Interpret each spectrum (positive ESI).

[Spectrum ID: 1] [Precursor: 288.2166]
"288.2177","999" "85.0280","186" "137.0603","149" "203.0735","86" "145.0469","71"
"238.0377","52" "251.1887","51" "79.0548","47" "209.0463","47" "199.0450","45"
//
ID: Ion formula probably C15H30NO4+. Eluted at 225 s.

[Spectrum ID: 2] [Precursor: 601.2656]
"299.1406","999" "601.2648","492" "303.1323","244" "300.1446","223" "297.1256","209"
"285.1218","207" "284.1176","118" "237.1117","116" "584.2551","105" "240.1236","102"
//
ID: Ion formula probably C33H37N4O7+. Confidence 0.88. Eluted at 265 s.
Peak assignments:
- 237.1117 = C13H17O4+
- 240.1236 = C12H18NO4+
- 284.1176 = C19H14N3+
- 285.1218 = C16H17N2O3+
- 297.1256 = C20H15N3+•
- 299.1406 = C20H17N3+•
- 303.1323 = C16H19N2O4+
- 601.2648 = precursor

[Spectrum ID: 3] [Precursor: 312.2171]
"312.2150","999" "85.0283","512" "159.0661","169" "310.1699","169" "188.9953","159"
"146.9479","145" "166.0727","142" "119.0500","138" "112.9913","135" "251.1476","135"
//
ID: Ion formula probably C17H30NO4+. Eluted at 240 s.

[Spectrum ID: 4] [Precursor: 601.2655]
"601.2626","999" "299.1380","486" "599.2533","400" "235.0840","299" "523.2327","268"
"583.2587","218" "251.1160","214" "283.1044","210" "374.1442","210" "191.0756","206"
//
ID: Ion formula probably C33H37N4O7+. A better scan would help confirm this. Confidence 0.78. Eluted at 264 s.
Peak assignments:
- 235.0840 = C12H13NO4+•
- 283.1044 = C13H17NO6+•
- 299.1380 = C17H19N2O3+
- 523.2327 = C31H31N4O4+ (loss of C2H6O3)
- 601.2626 = precursor

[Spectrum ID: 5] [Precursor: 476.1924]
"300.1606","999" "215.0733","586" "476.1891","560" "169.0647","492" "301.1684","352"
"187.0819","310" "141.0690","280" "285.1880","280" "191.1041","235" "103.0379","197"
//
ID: Ion formula probably C24H30NO9+. A better scan would help confirm this. Eluted at 240 s.

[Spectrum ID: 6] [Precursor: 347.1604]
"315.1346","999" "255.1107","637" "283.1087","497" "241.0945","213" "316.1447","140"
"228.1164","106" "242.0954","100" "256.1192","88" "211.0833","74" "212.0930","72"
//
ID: Likely formula C18H22N2O5 ([M+H]+, ion C18H23N2O5+). Eluted at 252 s.

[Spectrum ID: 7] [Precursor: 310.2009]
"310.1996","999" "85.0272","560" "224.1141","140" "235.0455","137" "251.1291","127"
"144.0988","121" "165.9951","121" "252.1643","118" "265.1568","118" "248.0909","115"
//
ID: Ion formula C17H28NO4+; adduct and structure open. A better scan would help confirm this. Eluted at 225 s.

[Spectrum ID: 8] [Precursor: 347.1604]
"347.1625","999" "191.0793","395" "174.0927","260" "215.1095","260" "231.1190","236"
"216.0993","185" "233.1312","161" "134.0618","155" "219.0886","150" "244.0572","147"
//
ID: Unknown. Eluted at 234 s.

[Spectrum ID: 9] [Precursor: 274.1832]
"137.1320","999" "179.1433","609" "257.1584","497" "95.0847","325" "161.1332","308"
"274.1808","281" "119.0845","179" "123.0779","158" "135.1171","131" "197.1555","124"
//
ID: Ion formula probably C14H28NO2S+. A better scan would help confirm this. Confidence 0.77. Eluted at 281 s.
Peak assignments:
- 95.0847 = C7H11+ (loss of C7H17NO2S)
- 119.0845 = C9H11+ (loss of C5H17NO2S)
- 135.1171 = C10H15+ (loss of C4H13NO2S)
- 137.1320 = C10H17+ (loss of C4H11NO2S)
- 179.1433 = C12H19O+ (loss of C2H9NOS)
- 274.1808 = precursor

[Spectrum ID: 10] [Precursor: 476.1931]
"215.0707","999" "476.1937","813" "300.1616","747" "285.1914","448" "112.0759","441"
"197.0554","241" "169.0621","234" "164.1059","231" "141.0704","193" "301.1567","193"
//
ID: Mass differences fit C6H8O6 to 300.1616. By mass alone: 112.0759 C6H10NO+. Eluted at 239 s.

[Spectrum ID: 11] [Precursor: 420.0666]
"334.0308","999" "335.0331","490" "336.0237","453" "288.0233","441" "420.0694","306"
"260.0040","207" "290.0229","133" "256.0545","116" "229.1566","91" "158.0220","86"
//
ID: Mass differences fit C5H8O4 to 288.0233. Candidate ion formulas, none certain: C15H16F2N3O7S+ (score 0.13, explains 76%). Eluted at 264 s.

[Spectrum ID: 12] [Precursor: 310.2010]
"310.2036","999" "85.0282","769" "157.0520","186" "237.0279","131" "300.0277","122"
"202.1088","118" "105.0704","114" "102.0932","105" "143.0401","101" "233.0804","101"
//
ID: By mass alone: 85.0282 C4H5O2+. Eluted at 226 s.

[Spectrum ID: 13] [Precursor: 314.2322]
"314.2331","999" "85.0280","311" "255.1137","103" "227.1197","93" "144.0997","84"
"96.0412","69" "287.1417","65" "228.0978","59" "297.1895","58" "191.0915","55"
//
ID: Ion formula probably C17H32NO4+. Eluted at 261 s.

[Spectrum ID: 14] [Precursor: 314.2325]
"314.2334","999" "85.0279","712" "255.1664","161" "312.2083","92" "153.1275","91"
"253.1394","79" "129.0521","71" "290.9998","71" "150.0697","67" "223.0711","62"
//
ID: Ion formula probably C17H32NO4+. Confidence 0.87. Eluted at 266 s.
Peak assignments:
- 85.0279 = C4H5O2+
- 153.1275 = C10H17O+ (loss of C7H15NO3)
- 314.2334 = precursor

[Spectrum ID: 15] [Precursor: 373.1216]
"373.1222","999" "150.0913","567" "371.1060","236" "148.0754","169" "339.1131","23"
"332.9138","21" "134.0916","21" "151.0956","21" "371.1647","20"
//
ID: [M+H]+ of C19H20N2O4S; best candidate, uncertain: Hydroxypioglitazone, CC(O)c1ccc(CCOc2ccc(CC3SC(=O)NC3=O)cc2)nc1. Confidence 0.56. Eluted at 252 s.
Peak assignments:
- 148.0754 = C9H10NO+
- 150.0913 = C9H12NO+
- 373.1222 = precursor
Ranked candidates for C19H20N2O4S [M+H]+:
- Hydroxypioglitazone, CC(O)c1ccc(CCOc2ccc(CC3SC(=O)NC3=O)cc2)nc1: 56%
- CCc1ccc(C(O)COc2ccc(CC3SC(=O)NC3=O)cc2)nc1: 16%
- CCc1ccc(CCOc2ccc(CC3SC(=O)NC3=O)cc2)[n+]([O-])c1: 5%
- not listed: 23%

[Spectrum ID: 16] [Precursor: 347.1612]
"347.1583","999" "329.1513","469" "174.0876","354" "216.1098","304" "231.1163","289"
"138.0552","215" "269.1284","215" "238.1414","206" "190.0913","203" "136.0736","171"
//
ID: Ion formula C18H23N2O5+; adduct and structure open. A better scan would help confirm this. Eluted at 249 s.

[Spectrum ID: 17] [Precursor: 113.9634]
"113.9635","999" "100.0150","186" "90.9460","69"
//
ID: Probably not a sample metabolite as such: iron adduct ion, FeC2H4NO+. A better scan would help confirm this. Confidence 0.94. Eluted at 272 s.

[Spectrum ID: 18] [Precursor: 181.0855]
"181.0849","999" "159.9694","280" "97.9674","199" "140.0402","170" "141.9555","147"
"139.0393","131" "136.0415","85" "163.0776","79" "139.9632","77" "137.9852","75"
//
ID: Ion formula C10H13O3+; adduct and structure open. A better scan would help confirm this. Eluted at 271 s.

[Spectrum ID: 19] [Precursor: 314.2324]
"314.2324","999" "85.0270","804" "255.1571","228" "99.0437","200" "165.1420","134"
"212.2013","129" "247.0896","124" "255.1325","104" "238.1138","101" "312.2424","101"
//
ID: Ion formula probably C17H32NO4+. A better scan would help confirm this. Eluted at 257 s.

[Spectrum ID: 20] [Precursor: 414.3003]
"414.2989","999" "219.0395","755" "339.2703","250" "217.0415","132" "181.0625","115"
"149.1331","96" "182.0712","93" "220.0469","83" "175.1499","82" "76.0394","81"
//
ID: Ion formula C26H40NO3+; adduct and structure open. A better scan would help confirm this. Eluted at 243 s.

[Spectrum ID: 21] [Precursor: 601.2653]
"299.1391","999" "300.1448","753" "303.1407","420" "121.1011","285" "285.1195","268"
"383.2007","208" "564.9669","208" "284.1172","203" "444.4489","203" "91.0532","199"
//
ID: Ion formula probably C33H37N4O7+. A better scan would help confirm this. Eluted at 267 s.

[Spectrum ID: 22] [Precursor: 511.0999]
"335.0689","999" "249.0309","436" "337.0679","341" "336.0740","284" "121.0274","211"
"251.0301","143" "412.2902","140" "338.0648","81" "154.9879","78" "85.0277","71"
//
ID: Likely formula C23H23ClO11 ([M+H]+, ion C23H24ClO11+). Eluted at 229 s.

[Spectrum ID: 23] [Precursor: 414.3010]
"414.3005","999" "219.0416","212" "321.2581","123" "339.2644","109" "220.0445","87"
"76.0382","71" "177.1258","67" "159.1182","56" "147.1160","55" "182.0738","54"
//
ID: Ion formula C26H40NO3+; adduct and structure open. A better scan would help confirm this. Eluted at 244 s.

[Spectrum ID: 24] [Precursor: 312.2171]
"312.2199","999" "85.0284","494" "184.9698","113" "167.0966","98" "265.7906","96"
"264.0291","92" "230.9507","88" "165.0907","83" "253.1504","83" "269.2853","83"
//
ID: By mass alone: 85.0284 C4H5O2+. Eluted at 247 s.

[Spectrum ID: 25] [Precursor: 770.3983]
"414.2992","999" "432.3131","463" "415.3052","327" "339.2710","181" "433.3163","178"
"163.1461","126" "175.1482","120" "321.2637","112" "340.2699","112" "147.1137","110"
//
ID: Ion formula probably C38H60NO15+. A better scan would help confirm this. Confidence 0.80. Eluted at 246 s.
Peak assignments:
- 175.1482 = C13H19+
- 321.2637 = C17H37O5+
- 414.2992 = C26H40NO3+

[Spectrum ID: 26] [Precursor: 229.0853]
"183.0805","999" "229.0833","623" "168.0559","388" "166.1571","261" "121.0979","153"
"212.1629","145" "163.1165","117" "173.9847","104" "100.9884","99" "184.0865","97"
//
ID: Mass differences fit CH2O2 to 183.0805. Eluted at 232 s.

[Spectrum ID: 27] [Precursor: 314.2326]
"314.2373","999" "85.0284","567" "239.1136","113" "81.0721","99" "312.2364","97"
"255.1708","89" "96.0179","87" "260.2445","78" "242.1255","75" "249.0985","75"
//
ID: By mass alone: 85.0284 C4H5O2+. Eluted at 255 s.

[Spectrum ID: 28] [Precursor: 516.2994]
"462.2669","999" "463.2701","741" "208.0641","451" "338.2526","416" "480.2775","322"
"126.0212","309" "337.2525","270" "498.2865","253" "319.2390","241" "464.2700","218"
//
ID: Ion formula C26H46NO7S+; adduct and structure open. Likely class: Steroids and steroid derivatives. Confidence 1.00. Eluted at 257 s.
Peak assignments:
- 126.0212 = C2H8NO3S+
- 208.0641 = C7H14NO4S+
- 337.2525 = C24H33O+ (loss of C2H13NO6S)
- 338.2526 = C16H36NO6+ (loss of C10H10OS)
- 462.2669 = C26H40NO4S+ (loss of 3 H2O)
- 463.2701 = C23H43O7S+ (loss of C3H3N)
- 480.2775 = C26H42NO5S+ (loss of 2 H2O)
- 498.2865 = C26H44NO6S+ (loss of H2O)
Ranked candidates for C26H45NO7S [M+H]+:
- taurohyocholic acid, CC(CCC(=O)NCCS(=O)(=O)O)C1CCC2C3C(O)C(O)C4CC(O)CCC4(C)C3CCC12C: 5%
- CC(CCC(=O)NCCS(=O)(=O)O)C1CCC2C3(O)CCC4CC(O)CCC4(C)C3CC(O)C12C: 5%
- CC(CCC(=O)NCCS(=O)(=O)O)C1CCC2C3CC(O)C4CC(O)CCC4(C)C3CC(O)C12C: 3%
- not listed: 87%

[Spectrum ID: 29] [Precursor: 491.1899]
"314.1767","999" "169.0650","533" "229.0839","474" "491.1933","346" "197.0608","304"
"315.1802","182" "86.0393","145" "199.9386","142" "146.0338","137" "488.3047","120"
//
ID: Ion formula probably C23H32NaO10+. A better scan would help confirm this. Eluted at 249 s.

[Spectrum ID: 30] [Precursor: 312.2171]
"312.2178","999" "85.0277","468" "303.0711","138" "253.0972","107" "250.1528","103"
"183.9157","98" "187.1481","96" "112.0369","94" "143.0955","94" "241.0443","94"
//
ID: Ion formula C17H30NO4+; adduct and structure open. Eluted at 232 s.

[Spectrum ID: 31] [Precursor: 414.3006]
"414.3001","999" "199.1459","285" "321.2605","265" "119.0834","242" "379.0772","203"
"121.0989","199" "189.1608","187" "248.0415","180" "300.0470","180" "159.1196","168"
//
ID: Ion formula C26H40NO3+; adduct and structure open. A better scan would help confirm this. Some main peaks are unassigned, so the spectrum may be mixed. Eluted at 245 s.

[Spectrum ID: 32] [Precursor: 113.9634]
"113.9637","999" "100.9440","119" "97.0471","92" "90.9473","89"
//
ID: Probably not a sample metabolite as such: iron adduct ion, FeC2H4NO+. A better scan would help confirm this. Confidence 0.94. Eluted at 268 s.

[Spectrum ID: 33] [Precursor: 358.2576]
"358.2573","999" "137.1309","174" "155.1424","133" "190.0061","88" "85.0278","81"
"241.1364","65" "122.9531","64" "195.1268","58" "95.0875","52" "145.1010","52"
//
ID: Ion formula probably C19H36NO5+. A better scan would help confirm this. Eluted at 270 s.

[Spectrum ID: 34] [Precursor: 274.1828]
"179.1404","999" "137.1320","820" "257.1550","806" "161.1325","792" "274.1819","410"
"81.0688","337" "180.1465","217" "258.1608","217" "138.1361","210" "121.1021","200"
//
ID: Ion formula probably C14H28NO2S+. A better scan would help confirm this. Eluted at 280 s.

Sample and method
Sample origin: Homo sapiens
Mass spectrometer: maXis 4G
Preparation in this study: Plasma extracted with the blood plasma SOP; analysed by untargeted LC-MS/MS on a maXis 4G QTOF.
Material: blood plasma
Clinical group: liver cirrhosis
Title: Nobel twin study blood plasma
Accession: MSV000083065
